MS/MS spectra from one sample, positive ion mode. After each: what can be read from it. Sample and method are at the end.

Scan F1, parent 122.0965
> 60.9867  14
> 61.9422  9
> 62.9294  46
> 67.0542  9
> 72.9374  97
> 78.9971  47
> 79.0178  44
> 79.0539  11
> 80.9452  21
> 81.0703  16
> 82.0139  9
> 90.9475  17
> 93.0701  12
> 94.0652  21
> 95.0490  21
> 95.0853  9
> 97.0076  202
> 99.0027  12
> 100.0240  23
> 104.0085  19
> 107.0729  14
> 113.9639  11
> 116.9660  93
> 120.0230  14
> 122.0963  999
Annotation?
Tentative composition C8H12N+. Retention time: 2.5 min.

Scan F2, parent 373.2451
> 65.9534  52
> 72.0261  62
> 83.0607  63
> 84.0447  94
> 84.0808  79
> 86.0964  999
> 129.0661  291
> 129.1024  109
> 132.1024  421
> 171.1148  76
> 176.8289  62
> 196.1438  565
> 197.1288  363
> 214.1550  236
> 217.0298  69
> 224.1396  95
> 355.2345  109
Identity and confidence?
Tentatively Gln-Leu-Ile, CCC(C)C(NC(=O)C(CC(C)C)NC(=O)C(N)CCC(N)=O)C(=O)O or a related isomer (C17H32N4O5, [M+H]+). Retention time: 2.5 min.
Peak formulas, by exact mass: m/z 83.0607 C4H7N2+ | m/z 84.0447 C4H6NO+ | m/z 84.0808 C5H10N+ | m/z 86.0964 C5H12N+ | m/z 129.0661 C5H9N2O2+ | m/z 129.1024 C6H13N2O+ | m/z 132.1024 C6H14NO2+ | m/z 196.1438 C10H18N3O+ | m/z 197.1288 C10H17N2O2+ | m/z 214.1550 C10H20N3O2+ | m/z 224.1396 C11H18N3O2+ | m/z 355.2345 C17H31N4O4+ (H2O lost)
Candidates for C17H32N4O5 [M+H]+, with the chance of each: Gln-Ile-Leu, CCC(C)C(NC(=O)C(N)CCC(N)=O)C(=O)NC(CC(C)C)C(=O)O: 8% | Gln-Leu-Ile, CCC(C)C(NC(=O)C(CC(C)C)NC(=O)C(N)CCC(N)=O)C(=O)O: 5% | Gln-Leu-Leu, CC(C)CC(NC(=O)C(CC(C)C)NC(=O)C(N)CCC(N)=O)C(=O)O: 5% | none of these: 82%

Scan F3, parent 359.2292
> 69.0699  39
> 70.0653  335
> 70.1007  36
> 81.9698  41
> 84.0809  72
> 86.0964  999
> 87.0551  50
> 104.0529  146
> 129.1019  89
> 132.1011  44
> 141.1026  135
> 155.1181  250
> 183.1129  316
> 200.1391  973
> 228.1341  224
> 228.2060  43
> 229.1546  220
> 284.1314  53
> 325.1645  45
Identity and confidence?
Tentatively Asn-Ile-Leu, CCC(C)C(NC(=O)C(N)CC(N)=O)C(=O)NC(CC(C)C)C(=O)O or a related isomer (C16H30N4O5, [M+H]+). Retention time: 2.6 min.
Peak formulas, by exact mass: m/z 70.0653 C4H8N+ | m/z 84.0809 C5H10N+ | m/z 86.0964 C5H12N+ | m/z 87.0551 C3H7N2O+ | m/z 129.1019 C6H13N2O+ | m/z 132.1011 C6H14NO2+ | m/z 141.1026 C7H13N2O+ | m/z 155.1181 C8H15N2O+ | m/z 183.1129 C9H15N2O2+ | m/z 200.1391 C9H18N3O2+ | m/z 228.1341 C10H18N3O3+ | m/z 228.2060 C12H26N3O+ | m/z 229.1546 C11H21N2O3+

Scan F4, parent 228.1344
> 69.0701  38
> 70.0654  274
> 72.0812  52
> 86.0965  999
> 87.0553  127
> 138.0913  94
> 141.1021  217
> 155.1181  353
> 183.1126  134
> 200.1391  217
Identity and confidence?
Tentative composition C10H18N3O3+. This ion alone may not settle the call. Retention time: 2.6 min.
Peak formulas, by exact mass: m/z 70.0654 C4H8N+ | m/z 72.0812 C4H10N+ | m/z 86.0965 C5H12N+ | m/z 87.0553 C3H7N2O+ | m/z 138.0913 C8H12NO+ (C2H6N2O2 lost) | m/z 141.1021 C7H13N2O+ (C3H5NO2 lost) | m/z 155.1181 C8H15N2O+ (C2H3NO2 lost) | m/z 183.1126 C9H15N2O2+ (CH3NO lost) | m/z 200.1391 C9H18N3O2+ (CO lost)

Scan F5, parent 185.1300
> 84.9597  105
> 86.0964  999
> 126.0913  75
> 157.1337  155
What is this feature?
By mass alone: 157.1337 C8H17N2O+, 126.0913 C7H12NO+, 86.0964 C5H12N+. Commonly read as 86.0964 (leucine or isoleucine immonium), though other structures fit. Retention time: 2.6 min.

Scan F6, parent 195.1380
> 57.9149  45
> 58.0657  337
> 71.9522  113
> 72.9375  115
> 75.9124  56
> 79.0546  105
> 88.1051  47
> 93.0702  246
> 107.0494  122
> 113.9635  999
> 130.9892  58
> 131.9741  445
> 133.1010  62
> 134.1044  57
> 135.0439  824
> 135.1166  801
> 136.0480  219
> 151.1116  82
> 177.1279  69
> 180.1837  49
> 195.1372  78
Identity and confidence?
Likely formula C12H18O2 ([M+H]+, ion C12H19O2+). Some main peaks are unassigned, so the spectrum may be mixed. Retention time: 2.7 min.

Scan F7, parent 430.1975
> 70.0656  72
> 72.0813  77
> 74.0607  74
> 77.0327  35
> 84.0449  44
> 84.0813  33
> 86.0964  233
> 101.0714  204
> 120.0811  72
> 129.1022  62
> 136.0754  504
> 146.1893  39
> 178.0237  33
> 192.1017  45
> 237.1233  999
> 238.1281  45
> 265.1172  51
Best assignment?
Likely Thr-Tyr-Phe, CC(O)C(N)C(=O)NC(Cc1ccc(O)cc1)C(=O)NC(Cc1ccccc1)C(=O)O or a close isomer (C22H27N3O6, [M+H]+). Retention time: 2.7 min.
Peak formulas, by exact mass: m/z 70.0656 C4H8N+ | m/z 72.0813 C4H10N+ | m/z 74.0607 C3H8NO+ | m/z 84.0449 C4H6NO+ | m/z 86.0964 C5H12N+ | m/z 101.0714 C4H9N2O+ | m/z 120.0811 C8H10N+ | m/z 129.1022 C6H13N2O+ | m/z 136.0754 C8H10NO+ | m/z 192.1017 C11H14NO2+ | m/z 237.1233 C12H17N2O3+ | m/z 265.1172 C13H17N2O4+
Candidates for C22H27N3O6 [M+H]+, with the chance of each: Thr-Tyr-Phe, CC(O)C(N)C(=O)NC(Cc1ccc(O)cc1)C(=O)NC(Cc1ccccc1)C(=O)O: 73% | none of these: 27%

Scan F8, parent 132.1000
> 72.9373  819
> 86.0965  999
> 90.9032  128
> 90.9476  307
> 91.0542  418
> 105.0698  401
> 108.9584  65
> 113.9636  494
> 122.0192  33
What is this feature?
Likely formula C6H13NO2 ([M+H]+, ion C6H14NO2+). Some main peaks are unassigned, so the spectrum may be mixed. Retention time: 2.7 min.

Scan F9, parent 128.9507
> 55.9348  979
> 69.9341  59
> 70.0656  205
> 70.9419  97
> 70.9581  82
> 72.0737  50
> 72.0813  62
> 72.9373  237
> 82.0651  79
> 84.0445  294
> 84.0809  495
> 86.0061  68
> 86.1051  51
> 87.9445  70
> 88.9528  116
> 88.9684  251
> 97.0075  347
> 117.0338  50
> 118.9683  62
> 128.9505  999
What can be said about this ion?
Reads as inorganic or metal-containing ion. Retention time: 2.7 min.

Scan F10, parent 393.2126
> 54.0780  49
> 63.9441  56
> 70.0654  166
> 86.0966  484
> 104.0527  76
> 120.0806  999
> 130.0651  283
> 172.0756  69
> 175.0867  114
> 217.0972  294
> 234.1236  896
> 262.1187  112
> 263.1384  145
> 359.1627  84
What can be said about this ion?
Tentatively Asn-Phe-Leu, CC(C)CC(NC(=O)C(Cc1ccccc1)NC(=O)C(N)CC(N)=O)C(=O)O or a related isomer (C19H28N4O5, [M+H]+). Retention time: 2.9 min.
Peak formulas, by exact mass: m/z 70.0654 C4H8N+ | m/z 86.0966 C5H12N+ | m/z 120.0806 C8H10N+ | m/z 130.0651 C9H8N+ | m/z 172.0756 C11H10NO+ | m/z 175.0867 C10H11N2O+ | m/z 217.0972 C12H13N2O2+ | m/z 234.1236 C12H16N3O2+ | m/z 262.1187 C13H16N3O3+ | m/z 263.1384 C14H19N2O3+
Candidates for C19H28N4O5 [M+H]+, with the chance of each: Asn-Phe-Leu, CC(C)CC(NC(=O)C(Cc1ccccc1)NC(=O)C(N)CC(N)=O)C(=O)O: 32% | Asn-Phe-Ile, CCC(C)C(NC(=O)C(Cc1ccccc1)NC(=O)C(N)CC(N)=O)C(=O)O: 9% | none of these: 59%

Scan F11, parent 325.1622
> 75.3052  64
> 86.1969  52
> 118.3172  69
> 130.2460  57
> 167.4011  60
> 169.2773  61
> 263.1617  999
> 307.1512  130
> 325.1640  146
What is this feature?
Tentative composition C15H26NaO6+. Retention time: 2.9 min.
Peak formulas, by exact mass: m/z 263.1617 C14H24NaO3+ (CH2O3 lost) | m/z 307.1512 C15H24NaO5+ (H2O lost) | m/z 325.1640 precursor

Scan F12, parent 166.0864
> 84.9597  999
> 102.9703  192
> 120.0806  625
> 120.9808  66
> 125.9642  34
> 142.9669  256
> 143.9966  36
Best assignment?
Composition C9H12NO2+; not identified further. Some main peaks are unassigned, so the spectrum may be mixed. Retention time: 3.0 min.

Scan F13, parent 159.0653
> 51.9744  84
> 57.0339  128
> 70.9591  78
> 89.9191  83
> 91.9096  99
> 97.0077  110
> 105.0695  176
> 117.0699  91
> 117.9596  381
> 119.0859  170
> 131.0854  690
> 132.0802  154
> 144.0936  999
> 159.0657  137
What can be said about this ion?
Tentative composition C7H11O4+. A better scan would help confirm this. Retention time: 3.0 min.

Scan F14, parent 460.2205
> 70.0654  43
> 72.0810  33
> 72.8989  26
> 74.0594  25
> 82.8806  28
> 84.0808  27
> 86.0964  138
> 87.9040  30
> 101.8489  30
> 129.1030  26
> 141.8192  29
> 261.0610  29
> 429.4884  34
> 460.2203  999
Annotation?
Likely formula C25H31N3O4 ([M+Na]+, ion C25H31N3NaO4+). A better scan would help confirm this. Retention time: 3.0 min.
Peak formulas, by exact mass: m/z 70.0654 C4H8N+ | m/z 72.0810 C4H10N+ | m/z 74.0594 C3H8NO+ | m/z 84.0808 C5H10N+ | m/z 86.0964 C5H12N+ | m/z 129.1030 C6H13N2O+ | m/z 460.2203 precursor
Candidates for C25H31N3O4 [M+Na]+, with the chance of each: Dicoumaroyl Spermidine, O=C(C=Cc1ccc(O)cc1)NCCCCNCCCNC(=O)C=Cc1ccc(O)cc1: 10% | O=C1CC(c2ccc(O)cc2)NCCCN(C(=O)C=Cc2ccc(O)cc2)CCCCN1: 9% | Lunarine, O=C1CCC23C=CC(=O)NCCCCNCCCNC(=O)C=Cc4ccc(c2c4)OC3C1: 6% | none of these: 75%

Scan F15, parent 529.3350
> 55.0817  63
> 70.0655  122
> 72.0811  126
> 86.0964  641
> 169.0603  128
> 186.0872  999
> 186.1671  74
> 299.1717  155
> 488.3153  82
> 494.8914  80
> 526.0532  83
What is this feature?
Tentative composition C24H45N6O7+. Retention time: 3.0 min.
Peak formulas, by exact mass: m/z 70.0655 C4H8N+ | m/z 72.0811 C4H10N+ | m/z 86.0964 C5H12N+ | m/z 169.0603 C7H9N2O3+ | m/z 186.0872 C7H12N3O3+ | m/z 299.1717 C13H23N4O4+

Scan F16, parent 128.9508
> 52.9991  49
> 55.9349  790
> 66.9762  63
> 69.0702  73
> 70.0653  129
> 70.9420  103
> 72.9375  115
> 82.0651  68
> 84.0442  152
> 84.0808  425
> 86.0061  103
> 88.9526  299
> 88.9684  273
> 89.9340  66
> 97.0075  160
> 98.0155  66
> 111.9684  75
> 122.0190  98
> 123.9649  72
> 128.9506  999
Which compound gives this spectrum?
Reads as inorganic or metal-containing ion. Retention time: 3.1 min.

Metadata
Species: Rattus
Acquired on: Q Exactive
Preparation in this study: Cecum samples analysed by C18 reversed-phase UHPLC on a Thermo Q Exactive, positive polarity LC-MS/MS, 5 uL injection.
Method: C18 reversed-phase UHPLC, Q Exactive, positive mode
Material: cecum
Dataset: SEED - Rat Cecum
